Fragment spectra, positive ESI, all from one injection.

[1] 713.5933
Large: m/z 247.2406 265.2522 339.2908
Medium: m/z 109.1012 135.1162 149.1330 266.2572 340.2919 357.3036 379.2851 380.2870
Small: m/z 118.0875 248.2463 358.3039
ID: Ion formula probably C42H81O8+. This ion alone may not settle the call. Estimated probability 0.76. RT 8.6 min.
Fragment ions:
  379.2851: C23H39O4+
  265.2522: C18H33O+
  247.2406: C18H31+
  149.1330: C11H17+
  135.1162: C10H15+
  109.1012: C8H13+

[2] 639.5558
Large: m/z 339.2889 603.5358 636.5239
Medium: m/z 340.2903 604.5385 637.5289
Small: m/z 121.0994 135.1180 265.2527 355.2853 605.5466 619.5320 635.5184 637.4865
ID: Ion formula probably C39H75O6+. RT 11.3 min.
Fragment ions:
  603.5358: C39H71O4+ loss of 2 H2O
  355.2853: C21H39O4+
  339.2889: C21H39O3+
  265.2527: C18H33O+

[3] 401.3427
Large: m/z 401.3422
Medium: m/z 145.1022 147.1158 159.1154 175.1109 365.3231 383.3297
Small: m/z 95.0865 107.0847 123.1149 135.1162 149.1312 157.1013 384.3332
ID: Composition C27H45O2+; not identified further. RT 9.4 min.

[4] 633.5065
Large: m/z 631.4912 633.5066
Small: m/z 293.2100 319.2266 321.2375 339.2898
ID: Ion formula probably C37H70NaO6+. RT 10.9 min.

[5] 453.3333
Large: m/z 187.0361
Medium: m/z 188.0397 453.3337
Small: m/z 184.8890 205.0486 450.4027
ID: Candidate ion formulas, none certain: C23H50O6P+ (59% of fragment height). RT 10.7 min.

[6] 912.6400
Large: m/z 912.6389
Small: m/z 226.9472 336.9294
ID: Composition C48H91NNaO13+; not identified further. This ion alone may not settle the call. RT 10.7 min.

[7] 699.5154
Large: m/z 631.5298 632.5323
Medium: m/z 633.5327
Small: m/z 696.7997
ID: Reads as inorganic or metal-containing ion. Estimated probability 0.80. RT 12.8 min.

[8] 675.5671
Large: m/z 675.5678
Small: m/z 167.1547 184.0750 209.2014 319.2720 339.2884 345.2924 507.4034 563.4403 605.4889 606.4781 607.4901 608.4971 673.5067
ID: Small ions: 167.1547 C10H19N2+. RT 10.9 min.

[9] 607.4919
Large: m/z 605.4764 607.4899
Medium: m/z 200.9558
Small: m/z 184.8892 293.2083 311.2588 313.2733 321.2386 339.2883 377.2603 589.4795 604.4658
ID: Candidate ion formulas, none certain: C35H68NaO6+ (78% of fragment height). RT 10.7 min.

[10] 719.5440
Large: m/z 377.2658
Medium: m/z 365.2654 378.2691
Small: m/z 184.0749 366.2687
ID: No annotation. RT 8.3 min.

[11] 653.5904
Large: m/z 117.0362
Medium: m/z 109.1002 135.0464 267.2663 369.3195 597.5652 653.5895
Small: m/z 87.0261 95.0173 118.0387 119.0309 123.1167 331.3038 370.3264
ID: Small ions: 109.1002 C8H13+. Candidate ion formulas, none certain: C41H81O3S+ (69% of fragment height). RT 9.1 min.

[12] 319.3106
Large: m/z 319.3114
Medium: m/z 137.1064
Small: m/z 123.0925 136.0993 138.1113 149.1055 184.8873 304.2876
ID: Ion formula probably C21H39N2+. Estimated probability 0.79. RT 10.2 min.
Fragment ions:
  319.3114: C21H39N2+ (precursor)
  304.2876: C20H36N2+•
  137.1064: C8H13N2+ loss of C13H26
  136.0993: C8H12N2+•

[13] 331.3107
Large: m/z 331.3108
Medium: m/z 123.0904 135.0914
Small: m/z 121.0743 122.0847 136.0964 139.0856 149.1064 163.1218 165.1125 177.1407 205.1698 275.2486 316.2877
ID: Mass differences fit C4H8 to 275.2486. Small ions: 149.1064 C9H13N2+, 135.0914 C8H11N2+. RT 10.0 min.

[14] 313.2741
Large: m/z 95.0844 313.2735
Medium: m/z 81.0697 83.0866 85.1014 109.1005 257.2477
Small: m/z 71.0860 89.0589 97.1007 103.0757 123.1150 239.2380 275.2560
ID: Tentatively the lipid MG 16:0 (C19H38O4, [M+H-H2O]+). A better scan would help confirm this. Estimated probability 0.67. RT 8.4 min.
Fragment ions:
  313.2735: C19H37O3+ (precursor)
  257.2477: C16H33O2+ loss of C3H4O
  109.1005: C8H13+
  103.0757: C5H11O2+
  97.1007: C7H13+
  95.0844: C7H11+
  85.1014: C6H13+
  81.0697: C6H9+
  71.0860: C5H11+

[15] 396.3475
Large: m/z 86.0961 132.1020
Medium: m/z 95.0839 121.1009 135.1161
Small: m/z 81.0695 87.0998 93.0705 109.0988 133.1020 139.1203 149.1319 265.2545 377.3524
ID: Probably FA 18:1 amide of leucine, C24H45NO3, as [M+H]+. Estimated probability 0.80. RT 9.0 min.
Fragment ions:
  149.1319: C11H17+
  135.1161: C10H15+
  132.1020: C6H14NO2+
  121.1009: C9H13+
  93.0705: C7H9+
  86.0961: C5H12N+
  81.0695: C6H9+

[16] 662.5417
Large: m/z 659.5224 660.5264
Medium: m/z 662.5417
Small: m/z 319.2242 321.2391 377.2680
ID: Reads as inorganic or metal-containing ion. Estimated probability 0.80. RT 11.4 min.

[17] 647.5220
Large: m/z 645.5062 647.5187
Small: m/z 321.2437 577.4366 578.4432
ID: Ion formula probably C38H72NaO6+. RT 11.0 min.

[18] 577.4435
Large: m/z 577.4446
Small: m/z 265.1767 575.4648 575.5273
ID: Ion C33H62NaO6+, likely [M+Na]+ of C33H62O6; structure open. Estimated probability 0.74. RT 11.0 min.
Fragment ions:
  577.4446: C33H62NaO6+ (precursor)
  265.1767: C14H26NaO3+

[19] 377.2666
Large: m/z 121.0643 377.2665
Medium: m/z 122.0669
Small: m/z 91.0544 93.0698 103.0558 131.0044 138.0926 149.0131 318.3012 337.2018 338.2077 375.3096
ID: Probably MG 18:2, C21H38O4, as [M+Na]+. This ion alone may not settle the call. Estimated probability 0.78. RT 8.1 min.
Fragment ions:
  377.2665: C21H38NaO4+ (precursor)
  121.0643: C8H9O+
  93.0698: C7H9+
  91.0544: C7H7+

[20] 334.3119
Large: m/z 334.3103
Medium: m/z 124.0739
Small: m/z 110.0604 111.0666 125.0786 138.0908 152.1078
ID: Ion formula probably C22H40NO+. A better scan would help confirm this. RT 10.3 min.

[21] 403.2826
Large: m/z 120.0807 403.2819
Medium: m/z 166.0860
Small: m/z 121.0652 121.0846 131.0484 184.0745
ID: Small ions: 121.0652 C8H9O+, 120.0807 C8H10N+. Often a marker: 120.0807 (phenylalanine immonium); isomers are possible. RT 8.4 min.

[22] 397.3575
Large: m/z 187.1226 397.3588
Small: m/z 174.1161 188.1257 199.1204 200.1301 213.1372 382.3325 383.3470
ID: Candidate ion formulas, none certain: C27H45N2+ (66% of fragment height). Top candidate: [M+H]+ of C27H44N2. Assuming C27H45N2+: assigned ions: 213.1372 C14H17N2+, 187.1226 C12H15N2+. RT 11.4 min.

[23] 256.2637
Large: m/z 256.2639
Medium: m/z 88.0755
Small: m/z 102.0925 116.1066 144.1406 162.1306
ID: Tentatively amylamine-C11:0, CCCCCCCCCCC(=O)NCCCCC or a related isomer (C16H33NO, [M+H]+). Class: Fatty Acyls. A better scan would help confirm this. Estimated probability 0.69. RT 8.3 min.
Fragment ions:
  256.2639: C16H34NO+ (precursor)
  116.1066: C6H14NO+ loss of C10H20
  88.0755: C4H10NO+ loss of C12H24

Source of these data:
Source given for the study: food metagenome
Instrument: maXis
Sample metadata: material: ground meat; strain: conventional ground beef; extract: ethanol-water (19:1); method: C18 RP-UHPLC, positive ESI, maXis Impact
Title: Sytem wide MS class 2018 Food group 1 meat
Keywords: meat, food, GFOP
Repository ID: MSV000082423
